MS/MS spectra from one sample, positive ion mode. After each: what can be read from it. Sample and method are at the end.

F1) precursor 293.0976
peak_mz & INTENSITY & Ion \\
132.0653 & 999 & C5H10NO3+ \\
160.0600 & 542 & C6H10NO4+ \\
114.0546 & 214 & C5H8NO2+ \\
138.0554 & 125 & C7H8NO2+ \\
145.1326 & 124 &  \\
86.0597 & 95 & C4H8NO+ \\
88.0397 & 90 & C3H6NO2+ \\
84.0817 & 73 & C5H10N+ \\
130.0873 & 69 & C6H12NO2+ \\
128.1088 & 66 &  \\
144.0643 & 64 & C6H10NO3+ \\
146.1166 & 63 & C7H16NO2+ \\
102.0535 & 56 & C4H8NO2+ \\
128.0697 & 49 & C6H10NO2+ \\
126.0549 & 49 & C6H8NO2+ \\
96.0442 & 47 & C5H6NO+ \\
142.0502 & 47 & C6H8NO3+ \\
133.0671 & 46 &  \\
Interpretation: Tentative composition C10H17N2O8+. This spectrum alone may not be enough to confirm it. RT = 18 s.
Chance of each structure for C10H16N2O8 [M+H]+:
EDTA, O=C(O)CN(CCN(CC(=O)O)CC(=O)O)CC(=O)O (39%)
something else (61%)

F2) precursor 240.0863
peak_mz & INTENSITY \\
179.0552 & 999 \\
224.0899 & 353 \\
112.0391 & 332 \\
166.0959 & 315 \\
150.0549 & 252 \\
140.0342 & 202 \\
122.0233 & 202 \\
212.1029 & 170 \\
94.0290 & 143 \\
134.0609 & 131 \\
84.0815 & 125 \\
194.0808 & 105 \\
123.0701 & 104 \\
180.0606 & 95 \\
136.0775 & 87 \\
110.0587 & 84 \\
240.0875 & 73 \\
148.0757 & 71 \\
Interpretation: Tentative composition C11H14NO5+. RT = 23 s

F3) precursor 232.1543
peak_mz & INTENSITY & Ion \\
168.1375 & 999 & C10H18NO+ loss of CH2O2 + H2O \\
105.0704 & 184 & C8H9+ \\
156.0786 & 180 &  \\
81.0703 & 137 & C6H9+ \\
186.1475 & 91 & C10H20NO2+ loss of CH2O2 \\
184.0738 & 79 &  \\
202.0871 & 75 &  \\
86.0962 & 72 & C5H12N+ \\
84.0813 & 68 & C5H10N+ \\
91.0574 & 68 &  \\
170.1002 & 65 &  \\
184.0924 & 65 &  \\
132.0859 & 60 &  \\
140.1431 & 55 & C9H18N+ loss of C2H4O4 \\
Interpretation: Tentative composition C11H22NO4+. RT = 184 s

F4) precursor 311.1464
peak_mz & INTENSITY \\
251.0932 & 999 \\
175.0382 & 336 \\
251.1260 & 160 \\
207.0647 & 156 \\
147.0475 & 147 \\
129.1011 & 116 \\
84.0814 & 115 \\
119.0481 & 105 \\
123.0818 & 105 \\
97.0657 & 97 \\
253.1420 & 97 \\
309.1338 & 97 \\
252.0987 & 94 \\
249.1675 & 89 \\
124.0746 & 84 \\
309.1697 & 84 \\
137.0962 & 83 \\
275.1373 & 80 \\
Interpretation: Losses from the precursor: C2H4O2 to 251.1260. Low-mass fragments fit 84.0814 C5H10N+. RT = 192 s

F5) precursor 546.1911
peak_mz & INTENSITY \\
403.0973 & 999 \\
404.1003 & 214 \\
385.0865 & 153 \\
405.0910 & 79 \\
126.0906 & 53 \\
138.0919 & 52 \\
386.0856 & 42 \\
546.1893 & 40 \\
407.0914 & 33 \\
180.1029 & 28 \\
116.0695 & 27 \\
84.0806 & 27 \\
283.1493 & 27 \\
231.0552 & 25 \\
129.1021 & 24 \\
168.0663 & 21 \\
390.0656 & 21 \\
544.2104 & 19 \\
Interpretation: Ranked ion formulas (unconfirmed): C26H32N3O8S+ (94% of fragment height). RT = 204 s

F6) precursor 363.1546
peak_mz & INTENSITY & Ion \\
194.0810 & 999 & C10H12NO3+ \\
152.0713 & 931 & C8H10NO2+ \\
180.1025 & 191 & C10H14NO2+ \\
284.0946 & 158 &  \\
256.0962 & 151 & C15H14NO3+ \\
120.0808 & 134 & C8H10N+ \\
166.0857 & 123 & C9H12NO2+ \\
303.1355 & 109 & C16H19N2O4+ loss of C2H4O2 \\
84.0813 & 94 & C5H10N+ \\
153.0743 & 94 &  \\
326.1013 & 78 &  \\
195.0849 & 76 &  \\
212.1060 & 76 & C14H14NO+ \\
134.0612 & 75 & C8H8NO+ \\
121.0653 & 74 & C8H9O+ \\
257.0984 & 74 &  \\
136.0766 & 72 & C8H10NO+ \\
124.0753 & 72 & C7H10NO+ \\
Interpretation: Ion C18H23N2O6+, likely [M+H]+ of C18H22N2O6; structure open. RT = 221 s

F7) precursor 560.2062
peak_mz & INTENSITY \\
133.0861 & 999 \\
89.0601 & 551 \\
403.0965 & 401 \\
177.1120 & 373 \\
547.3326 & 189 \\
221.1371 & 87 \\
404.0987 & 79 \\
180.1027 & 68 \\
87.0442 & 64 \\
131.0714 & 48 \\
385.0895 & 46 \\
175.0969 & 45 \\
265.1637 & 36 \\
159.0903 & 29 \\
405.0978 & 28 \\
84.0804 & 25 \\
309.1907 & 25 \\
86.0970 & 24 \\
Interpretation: Low-mass fragments fit 89.0601 C4H9O2+, 87.0442 C4H7O2+. RT = 228 s

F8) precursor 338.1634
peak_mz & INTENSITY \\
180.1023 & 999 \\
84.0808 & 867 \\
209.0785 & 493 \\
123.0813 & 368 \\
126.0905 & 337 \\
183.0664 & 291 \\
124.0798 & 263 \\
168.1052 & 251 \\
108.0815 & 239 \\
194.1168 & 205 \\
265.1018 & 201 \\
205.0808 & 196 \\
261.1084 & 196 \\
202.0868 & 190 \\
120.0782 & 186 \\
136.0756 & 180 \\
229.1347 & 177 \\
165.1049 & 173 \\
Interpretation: Low-mass fragments fit 108.0815 C7H10N+, 84.0808 C5H10N+. RT = 233 s

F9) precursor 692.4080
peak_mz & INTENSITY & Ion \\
133.0859 & 999 & C6H13O3+ \\
89.0594 & 603 & C4H9O2+ \\
180.1019 & 535 & C10H14NO2+ \\
177.1100 & 253 &  \\
155.0707 & 226 & C8H11O3+ \\
182.0825 & 194 & C9H12NO3+ \\
131.0696 & 186 & C6H11O3+ \\
675.3831 & 185 & C30H59O16+ loss of NH3 \\
689.3160 & 178 &  \\
692.4081 & 155 & precursor \\
120.0805 & 147 &  \\
136.0771 & 144 &  \\
429.1736 & 143 &  \\
301.1608 & 140 & C22H21O+ \\
137.0582 & 135 &  \\
116.0711 & 132 &  \\
209.0777 & 132 &  \\
175.0976 & 129 & C8H15O4+ \\
Interpretation: Ion formula C30H62NO16+; adduct and structure open. A better scan would help confirm this. RT = 237 s

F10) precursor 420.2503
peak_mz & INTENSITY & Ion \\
234.1499 & 999 & C14H20NO2+ \\
174.1279 & 535 & C12H16N+ \\
235.1525 & 188 &  \\
168.1025 & 187 & C9H14NO2+ \\
126.0906 & 149 & C7H12NO+ \\
216.1421 & 145 &  \\
180.1021 & 139 & C10H14NO2+ \\
295.1644 & 138 & C15H23N2O4+ \\
128.0710 & 108 & C6H10NO2+ \\
251.1739 & 84 & C14H23N2O2+ \\
359.2391 & 74 &  \\
259.1212 & 71 &  \\
84.0815 & 70 & C5H10N+ \\
220.1347 & 69 & C13H18NO2+ \\
175.1315 & 63 &  \\
260.1292 & 57 & C15H18NO3+ \\
206.1180 & 57 & C12H16NO2+ \\
166.0885 & 57 &  \\
Interpretation: Tentative composition C22H34N3O5+. RT = 263 s

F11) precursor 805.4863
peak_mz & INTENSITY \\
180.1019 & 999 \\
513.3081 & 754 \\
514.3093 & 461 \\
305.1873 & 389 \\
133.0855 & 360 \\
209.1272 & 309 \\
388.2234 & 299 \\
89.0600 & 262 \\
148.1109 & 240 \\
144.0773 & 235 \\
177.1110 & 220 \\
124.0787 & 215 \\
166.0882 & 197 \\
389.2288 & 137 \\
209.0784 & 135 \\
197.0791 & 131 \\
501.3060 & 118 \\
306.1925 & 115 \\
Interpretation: Low-mass fragments fit 89.0600 C4H9O2+. RT = 323 s

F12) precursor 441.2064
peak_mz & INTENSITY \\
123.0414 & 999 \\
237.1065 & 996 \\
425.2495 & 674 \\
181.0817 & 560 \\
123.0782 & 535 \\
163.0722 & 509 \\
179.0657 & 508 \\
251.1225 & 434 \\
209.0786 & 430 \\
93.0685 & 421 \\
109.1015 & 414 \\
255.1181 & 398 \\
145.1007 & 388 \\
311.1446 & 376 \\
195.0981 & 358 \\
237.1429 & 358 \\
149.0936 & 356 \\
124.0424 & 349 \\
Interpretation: Low-mass fragments fit 109.1015 C8H13+. RT = 353 s

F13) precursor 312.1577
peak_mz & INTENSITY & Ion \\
169.0641 & 999 & C12H9O+ \\
141.0683 & 584 & C11H9+ \\
227.0688 & 413 & C14H11O3+ loss of C5H11N \\
197.0582 & 201 & C13H9O2+ \\
199.0741 & 156 & C13H11O2+ \\
131.0486 & 155 & C9H7O+ \\
149.0591 & 116 & C9H9O2+ \\
142.0712 & 98 &  \\
170.0676 & 83 &  \\
228.0719 & 68 &  \\
103.0539 & 66 & C8H7+ \\
105.0325 & 60 & C7H5O+ \\
112.0747 & 59 & C6H10NO+ \\
159.0447 & 49 & C10H7O2+ \\
164.1062 & 40 & C10H14NO+ \\
161.0605 & 39 &  \\
138.0901 & 35 &  \\
84.0816 & 26 &  \\
Interpretation: Ion formula C19H22NO3+; adduct and structure open. A better scan would help confirm this. RT = 390 s

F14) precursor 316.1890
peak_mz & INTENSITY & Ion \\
135.0433 & 999 & C8H7O2+ \\
149.0575 & 177 &  \\
112.0743 & 165 & C6H10NO+ \\
194.1513 & 68 &  \\
316.1894 & 66 & precursor \\
136.0469 & 60 &  \\
86.0948 & 55 & C5H12N+ \\
168.1398 & 48 & C10H18NO+ \\
187.0754 & 48 & C12H11O2+ \\
183.0809 & 41 & C13H11O+ \\
123.0786 & 35 &  \\
109.0999 & 34 &  \\
213.0894 & 33 &  \\
189.0901 & 29 &  \\
105.0329 & 29 &  \\
106.0718 & 28 &  \\
139.0060 & 27 &  \\
137.0971 & 27 &  \\
Interpretation: [M+H]+ of C19H25NO3; probably piperettine, O=C(CCCCC=Cc1ccc2c(c1)OCO2)N1CCCCC1 or a near isomer. RT = 397 s.
Chance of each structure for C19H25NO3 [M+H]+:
piperettine, O=C(CCCCC=Cc1ccc2c(c1)OCO2)N1CCCCC1 (44%)
something else (56%)

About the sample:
Organism or sample type: Homo sapiens
Mass spectrometer: maXis
Study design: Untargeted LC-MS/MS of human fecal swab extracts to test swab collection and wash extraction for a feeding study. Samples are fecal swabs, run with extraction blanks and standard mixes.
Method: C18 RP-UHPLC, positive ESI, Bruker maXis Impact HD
Material: feces (swab extract)
Extract: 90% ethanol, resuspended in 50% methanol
Data set: feeding study
